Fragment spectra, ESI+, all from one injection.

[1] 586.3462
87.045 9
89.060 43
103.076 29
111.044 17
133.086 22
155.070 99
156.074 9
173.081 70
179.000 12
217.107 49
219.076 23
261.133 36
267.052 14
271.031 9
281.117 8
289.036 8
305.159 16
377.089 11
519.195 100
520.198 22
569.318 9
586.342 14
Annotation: C26H52NO13+; most likely C26H48O13 as [M+NH4]+. No structure assigned. Estimated probability 0.86. Observed at 4.0 min.
Annotated peaks: 87.045 C4H7O2+; 89.060 C4H9O2+; 103.076 C5H11O2+; 111.044 C6H7O2+; 173.081 C8H13O4+; 217.107 C10H17O5+; 261.133 C12H21O6+; 267.052 C12H11O7+; 271.031 C7H11O11+; 281.117 C18H17O3+; 305.159 C14H25O7+; 569.318 C26H49O13+ (loss of NH3); 586.342 precursor

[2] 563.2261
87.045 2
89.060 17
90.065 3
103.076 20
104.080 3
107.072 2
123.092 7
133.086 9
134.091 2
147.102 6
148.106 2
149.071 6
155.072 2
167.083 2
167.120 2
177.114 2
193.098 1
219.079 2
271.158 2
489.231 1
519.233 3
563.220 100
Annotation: Fragments with one fitting formula: 89.060 C4H9O2+, 87.045 C4H7O2+. Possible markers: 89.060 (polyethylene glycol unit). Observed at 3.9 min.

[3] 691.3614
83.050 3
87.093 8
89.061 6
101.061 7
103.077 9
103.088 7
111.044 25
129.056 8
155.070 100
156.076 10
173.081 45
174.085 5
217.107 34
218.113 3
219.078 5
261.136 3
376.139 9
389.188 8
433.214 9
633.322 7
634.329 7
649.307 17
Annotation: Ion formula probably C32H55N2O14+. Another ion of the same compound would help confirm this. Estimated probability 0.79. Observed at 5.3 min.
Annotated peaks: 87.093 C4H11N2+; 89.061 C4H9O2+; 101.061 C5H9O2+; 103.077 C5H11O2+; 103.088 C4H11N2O+; 111.044 C6H7O2+; 129.056 C6H9O3+; 173.081 C8H13O4+; 217.107 C10H17O5+; 219.078 C11H11N2O3+; 376.139 C19H22NO7+; 633.322 C29H49N2O13+ (loss of C3H6O)

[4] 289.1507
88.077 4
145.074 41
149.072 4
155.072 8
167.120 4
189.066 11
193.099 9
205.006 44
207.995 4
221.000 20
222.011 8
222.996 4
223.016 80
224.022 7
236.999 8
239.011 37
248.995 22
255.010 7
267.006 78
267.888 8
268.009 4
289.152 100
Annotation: Ion formula probably C14H22N2NaO3+. Another ion of the same compound would help confirm this. Much of the strong signal is not assigned to this ion. Observed at 2.5 min.

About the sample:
Sample origin: Homo sapiens
Acquired on: Q Exactive
Study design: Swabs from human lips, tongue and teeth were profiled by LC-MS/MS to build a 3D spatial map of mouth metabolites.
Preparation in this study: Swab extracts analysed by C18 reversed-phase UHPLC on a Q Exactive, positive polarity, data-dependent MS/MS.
Material: mouth swab
Method: C18 RP-UHPLC, Q Exactive, positive mode
Dataset: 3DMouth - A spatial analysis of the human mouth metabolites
